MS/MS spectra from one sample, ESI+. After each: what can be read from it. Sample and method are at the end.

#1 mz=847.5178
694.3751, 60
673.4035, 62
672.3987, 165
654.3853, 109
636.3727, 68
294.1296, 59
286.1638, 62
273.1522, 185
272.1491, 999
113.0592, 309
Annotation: Tentative composition C42H75N2O15+. Another ion of the same compound would help confirm this. Confidence 0.64. Retention 5.6 min.
Peaks:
113.0592: C6H9O2+
272.1491: C13H22NO5+
286.1638: C14H24NO5+
654.3853: C34H56NO11+

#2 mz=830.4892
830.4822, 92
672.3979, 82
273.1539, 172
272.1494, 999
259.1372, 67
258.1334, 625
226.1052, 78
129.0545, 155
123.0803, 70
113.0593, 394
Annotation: C42H72NO15+; most likely C42H71NO15 as [M+H]+. No structure assigned. Confidence 0.71. Retention 5.3 min.
Peaks:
113.0593: C6H9O2+
123.0803: C8H11O+
129.0545: C6H9O3+
258.1334: C12H20NO5+
272.1494: C13H22NO5+
830.4822: C42H72NO15+ (precursor)

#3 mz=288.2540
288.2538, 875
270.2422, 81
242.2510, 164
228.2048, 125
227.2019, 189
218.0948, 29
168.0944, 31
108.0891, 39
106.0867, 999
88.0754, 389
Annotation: [M+H]+ of C16H33NO3; probably Lauryl diethanolamide, CCCCCCCCCCCC(=O)N(CCO)CCO or a near isomer. Class: Fatty Acyls. A better scan would help confirm this. Confidence 0.82. Retention 5.4 min.
Peaks:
88.0754: C4H10NO+
106.0867: C4H12NO2+
270.2422: C16H32NO2+ loss of H2O
288.2538: C16H34NO3+ (precursor)
Candidates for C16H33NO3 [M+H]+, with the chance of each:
Lauryl diethanolamide, CCCCCCCCCCCC(=O)N(CCO)CCO: 0.35
not listed: 0.65

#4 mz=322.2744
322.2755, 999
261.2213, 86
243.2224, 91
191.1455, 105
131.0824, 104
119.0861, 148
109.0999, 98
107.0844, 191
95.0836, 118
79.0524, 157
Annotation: Not annotated. Retention 5.3 min.

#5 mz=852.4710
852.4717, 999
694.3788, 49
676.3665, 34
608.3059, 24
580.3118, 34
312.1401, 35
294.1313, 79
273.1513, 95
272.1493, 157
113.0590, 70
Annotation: Tentative composition C42H71NNaO15+. Another ion of the same compound would help confirm this. Confidence 0.72. Retention 5.6 min.
Peaks:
113.0590: C6H9O2+
272.1493: C13H22NO5+
273.1513: C20H19N+•
294.1313: C13H21NNaO5+
312.1401: C13H23NNaO6+
580.3118: C30H46NO10+
608.3059: C31H46NO11+
676.3665: C34H55NNaO11+
694.3788: C36H56NO12+
852.4717: C42H71NNaO15+ (precursor)

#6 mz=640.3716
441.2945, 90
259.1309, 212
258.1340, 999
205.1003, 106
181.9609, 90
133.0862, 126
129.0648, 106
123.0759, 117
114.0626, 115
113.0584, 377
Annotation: By mass alone: 133.0862 C6H13O3+. Retention 5.6 min.

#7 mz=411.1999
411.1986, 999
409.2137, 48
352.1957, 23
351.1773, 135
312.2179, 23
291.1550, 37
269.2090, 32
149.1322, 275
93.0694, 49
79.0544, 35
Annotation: C19H32NaO8+; most likely C19H32O8 as [M+Na]+. No structure assigned. Class: Carboxylic acids and derivatives. A better scan would help confirm this. Confidence 0.92. Retention 5.4 min.
Peaks:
79.0544: C6H7+
93.0694: C7H9+
149.1322: C11H17+
291.1550: C15H24NaO4+
351.1773: C17H28NaO6+ loss of C2H4O2
411.1986: C19H32NaO8+ (precursor)

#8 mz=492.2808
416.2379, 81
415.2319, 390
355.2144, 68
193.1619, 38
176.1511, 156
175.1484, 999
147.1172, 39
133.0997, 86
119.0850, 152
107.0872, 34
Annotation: C23H42NO10+; most likely C23H38O10 as [M+NH4]+. No structure assigned. Class: Carboxylic acids and derivatives. Confidence 0.86. Retention 5.6 min.
Peaks:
119.0850: C9H11+
175.1484: C13H19+
415.2319: C21H35O8+ loss of C2H7NO2
Candidates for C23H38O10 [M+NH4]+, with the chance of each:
(4,6,7,9-tetraacetyloxy-5-propyldecan-2-yl) acetate, CCCC(C(CC(C)OC(C)=O)OC(C)=O)C(OC(C)=O)C(CC(C)OC(C)=O)OC(C)=O: 0.09
CCCC(CC(CC(CC(CC(C)OC(C)=O)OC(C)=O)OC(C)=O)OC(C)=O)OC(C)=O (in silico): 0.05
not listed: 0.86

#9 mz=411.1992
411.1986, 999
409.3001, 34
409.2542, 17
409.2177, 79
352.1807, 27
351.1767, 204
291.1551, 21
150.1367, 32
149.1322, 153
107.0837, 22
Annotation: Tentative composition C19H32NaO8+. A better scan would help confirm this. Confidence 0.89. Retention 5.4 min.
Peaks:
149.1322: C11H17+
291.1551: C15H24NaO4+
351.1767: C17H28NaO6+ loss of C2H4O2
411.1986: C19H32NaO8+ (precursor)

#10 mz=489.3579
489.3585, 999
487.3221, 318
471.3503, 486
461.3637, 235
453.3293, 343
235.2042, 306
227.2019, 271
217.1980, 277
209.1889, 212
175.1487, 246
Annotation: Ion formula C30H49O5+; adduct and structure open. Retention 5.5 min.

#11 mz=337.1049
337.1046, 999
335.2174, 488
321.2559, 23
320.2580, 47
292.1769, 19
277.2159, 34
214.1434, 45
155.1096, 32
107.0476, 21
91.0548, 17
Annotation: Tentative composition C18H18NaO5+. A better scan would help confirm this. Retention 5.5 min.

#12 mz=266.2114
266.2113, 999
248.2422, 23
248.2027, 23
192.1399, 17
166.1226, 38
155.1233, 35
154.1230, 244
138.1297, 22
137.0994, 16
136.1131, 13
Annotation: Tentative composition C16H28NO2+. Another ion of the same compound would help confirm this. Confidence 0.51. Retention 5.4 min.
Peaks:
154.1230: C9H16NO+
166.1226: C10H16NO+
266.2113: C16H28NO2+ (precursor)

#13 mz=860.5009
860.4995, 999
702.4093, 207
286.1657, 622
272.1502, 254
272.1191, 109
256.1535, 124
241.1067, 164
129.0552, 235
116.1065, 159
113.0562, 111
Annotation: By mass alone: 116.1065 C6H14NO+. Retention 5.4 min.

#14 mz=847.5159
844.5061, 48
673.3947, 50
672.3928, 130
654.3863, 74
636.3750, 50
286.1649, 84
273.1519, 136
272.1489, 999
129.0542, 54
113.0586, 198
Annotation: Tentative composition C42H75N2O15+. Another ion of the same compound would help confirm this. Confidence 0.71. Retention 5.6 min.
Peaks:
113.0586: C6H9O2+
129.0542: C6H9O3+
272.1489: C13H22NO5+
286.1649: C14H24NO5+
672.3928: C34H58NO12+

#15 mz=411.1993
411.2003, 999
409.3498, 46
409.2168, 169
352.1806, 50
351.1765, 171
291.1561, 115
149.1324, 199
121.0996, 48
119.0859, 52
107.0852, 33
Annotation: Tentative composition C19H32NaO8+. Confidence 0.80. Retention 5.3 min.
Peaks:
107.0852: C8H11+
119.0859: C9H11+
149.1324: C11H17+
291.1561: C15H24NaO4+
351.1765: C17H28NaO6+ loss of C2H4O2
411.2003: C19H32NaO8+ (precursor)

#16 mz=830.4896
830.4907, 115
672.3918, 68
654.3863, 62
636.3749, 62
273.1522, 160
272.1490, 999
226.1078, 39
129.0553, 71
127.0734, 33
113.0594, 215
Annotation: C42H72NO15+; most likely C42H71NO15 as [M+H]+. No structure assigned. Confidence 0.73. Retention 5.6 min.
Peaks:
113.0594: C6H9O2+
129.0553: C6H9O3+
272.1490: C13H22NO5+
636.3749: C34H54NO10+
830.4907: C42H72NO15+ (precursor)

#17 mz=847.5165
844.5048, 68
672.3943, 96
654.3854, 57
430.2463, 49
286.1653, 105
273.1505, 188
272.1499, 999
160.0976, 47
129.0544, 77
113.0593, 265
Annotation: Tentative composition C42H75N2O15+. Another ion of the same compound would help confirm this. Retention 5.6 min.

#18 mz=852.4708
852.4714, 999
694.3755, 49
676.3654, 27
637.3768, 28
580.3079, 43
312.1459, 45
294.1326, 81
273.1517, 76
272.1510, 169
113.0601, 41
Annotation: Tentative composition C42H71NNaO15+. Another ion of the same compound would help confirm this. Confidence 0.72. Retention 5.6 min.
Peaks:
113.0601: C6H9O2+
294.1326: C15H20NO5+
580.3079: C28H47NNaO10+
676.3654: C34H55NNaO11+
852.4714: C42H71NNaO15+ (precursor)

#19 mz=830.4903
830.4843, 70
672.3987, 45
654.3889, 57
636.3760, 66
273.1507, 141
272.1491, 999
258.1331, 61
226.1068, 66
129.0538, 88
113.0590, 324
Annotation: C42H72NO15+; most likely C42H71NO15 as [M+H]+. No structure assigned. Confidence 0.73. Retention 5.6 min.
Peaks:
113.0590: C6H9O2+
129.0538: C6H9O3+
226.1068: C11H16NO4+
258.1331: C12H20NO5+
272.1491: C13H22NO5+

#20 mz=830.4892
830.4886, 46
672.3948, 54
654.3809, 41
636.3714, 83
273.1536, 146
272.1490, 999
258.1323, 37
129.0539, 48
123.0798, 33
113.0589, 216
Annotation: C42H72NO15+; most likely C42H71NO15 as [M+H]+. No structure assigned. Confidence 0.73. Retention 5.6 min.
Peaks:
113.0589: C6H9O2+
129.0539: C6H9O3+
272.1490: C13H22NO5+
636.3714: C34H54NO10+
672.3948: C34H58NO12+
830.4886: C42H72NO15+ (precursor)

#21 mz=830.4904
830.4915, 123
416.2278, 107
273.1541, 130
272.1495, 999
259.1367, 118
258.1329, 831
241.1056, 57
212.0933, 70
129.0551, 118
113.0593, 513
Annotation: Tentative composition C42H72NO15+. Confidence 0.73. Retention 5.3 min.
Peaks:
113.0593: C6H9O2+
129.0551: C6H9O3+
241.1056: C12H17O5+
258.1329: C12H20NO5+
272.1495: C13H22NO5+
416.2278: C20H34NO8+
830.4915: C42H72NO15+ (precursor)

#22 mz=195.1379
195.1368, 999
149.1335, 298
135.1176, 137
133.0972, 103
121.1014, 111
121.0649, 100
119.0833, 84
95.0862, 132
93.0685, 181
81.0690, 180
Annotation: Ion formula C12H19O2+; adduct and structure open. Retention 5.3 min.

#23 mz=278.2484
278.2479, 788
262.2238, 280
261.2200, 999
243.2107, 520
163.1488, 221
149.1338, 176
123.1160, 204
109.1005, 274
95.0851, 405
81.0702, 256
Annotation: Tentative composition C18H32NO+. Confidence 0.74. Retention 5.5 min.
Peaks:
81.0702: C6H9+
95.0851: C7H11+
109.1005: C8H13+
123.1160: C9H15+
243.2107: C18H27+ loss of H2O + NH3
261.2200: C18H29O+ loss of NH3
278.2479: C18H32NO+ (precursor)

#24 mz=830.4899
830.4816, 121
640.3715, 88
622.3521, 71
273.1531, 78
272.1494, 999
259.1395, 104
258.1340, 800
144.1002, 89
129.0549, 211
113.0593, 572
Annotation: Tentative composition C42H72NO15+. Confidence 0.73. Retention 5.3 min.
Peaks:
113.0593: C6H9O2+
129.0549: C6H9O3+
258.1340: C12H20NO5+
272.1494: C13H22NO5+
830.4816: C42H72NO15+ (precursor)

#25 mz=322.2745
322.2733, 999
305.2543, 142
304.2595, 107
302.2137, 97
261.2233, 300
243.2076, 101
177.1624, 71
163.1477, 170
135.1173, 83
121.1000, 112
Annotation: C20H36NO2+; most likely C20H35NO2 as [M+H]+. No structure assigned. Retention 5.3 min.

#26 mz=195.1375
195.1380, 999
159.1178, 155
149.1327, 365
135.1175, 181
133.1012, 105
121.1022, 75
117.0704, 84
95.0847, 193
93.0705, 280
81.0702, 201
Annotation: Ion formula C12H19O2+; adduct and structure open. A better scan would help confirm this. Confidence 0.98. Retention 5.5 min.
Peaks:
81.0702: C6H9+
93.0705: C7H9+
95.0847: C7H11+
117.0704: C9H9+ loss of C3H10O2
133.1012: C10H13+ loss of C2H6O2
135.1175: C10H15+ loss of C2H4O2
149.1327: C11H17+ loss of CH2O2
195.1380: C12H19O2+ (precursor)

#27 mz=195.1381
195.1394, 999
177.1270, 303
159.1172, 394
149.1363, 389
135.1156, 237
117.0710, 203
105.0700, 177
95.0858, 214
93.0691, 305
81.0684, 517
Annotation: Precursor loses H2O to 177.1270, 2 H2O to 159.1172, C2H4O2 to 135.1156. By mass alone: 105.0700 C8H9+, 95.0858 C7H11+, 93.0691 C7H9+. Retention 5.4 min.

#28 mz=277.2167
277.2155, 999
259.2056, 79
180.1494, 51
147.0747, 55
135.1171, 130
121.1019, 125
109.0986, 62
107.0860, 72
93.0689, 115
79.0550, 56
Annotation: Ion formula C18H29O2+; adduct and structure open. Retention 5.4 min.

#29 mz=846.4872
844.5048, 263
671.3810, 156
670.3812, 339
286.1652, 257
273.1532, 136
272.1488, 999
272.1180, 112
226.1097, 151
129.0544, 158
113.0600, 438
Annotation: Tentative composition C42H72NO16+. Confidence 0.61. Retention 5.5 min.
Peaks:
113.0600: C6H9O2+
129.0544: C6H9O3+
272.1180: C20H16O+•
272.1488: C13H22NO5+
286.1652: C14H24NO5+
671.3810: C31H59O15+

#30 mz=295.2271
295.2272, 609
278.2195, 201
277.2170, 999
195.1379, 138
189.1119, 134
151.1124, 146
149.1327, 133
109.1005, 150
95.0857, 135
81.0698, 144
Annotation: Ion formula C18H31O3+; adduct and structure open. Retention 5.4 min.

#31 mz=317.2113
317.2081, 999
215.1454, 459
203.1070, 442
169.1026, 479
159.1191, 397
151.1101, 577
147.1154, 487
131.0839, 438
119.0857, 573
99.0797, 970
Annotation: By mass alone: 119.0857 C9H11+. Retention 5.3 min.

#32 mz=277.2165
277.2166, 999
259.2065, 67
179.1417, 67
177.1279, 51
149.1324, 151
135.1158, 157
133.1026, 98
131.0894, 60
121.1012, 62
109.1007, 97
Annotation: Ion formula C18H29O2+; adduct and structure open. Retention 5.4 min.

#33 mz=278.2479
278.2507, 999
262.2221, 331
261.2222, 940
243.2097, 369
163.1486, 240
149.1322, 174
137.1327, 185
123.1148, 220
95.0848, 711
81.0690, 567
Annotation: Precursor loses H2O + NH3 to 243.2097. By mass alone: 149.1322 C11H17+, 137.1327 C10H17+, 95.0848 C7H11+. Retention 5.5 min.

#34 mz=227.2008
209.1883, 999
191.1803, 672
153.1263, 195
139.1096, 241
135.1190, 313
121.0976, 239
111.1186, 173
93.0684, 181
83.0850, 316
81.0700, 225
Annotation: Ion formula C14H27O2+; adduct and structure open. Another ion of the same compound would help confirm this. Retention 5.5 min.

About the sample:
Organism or sample type: Homo sapiens
Instrument: maXis impact HD
Sample: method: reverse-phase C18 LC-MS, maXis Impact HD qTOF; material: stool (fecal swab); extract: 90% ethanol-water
Dataset: American Gut Phase 1 - Metabolomics
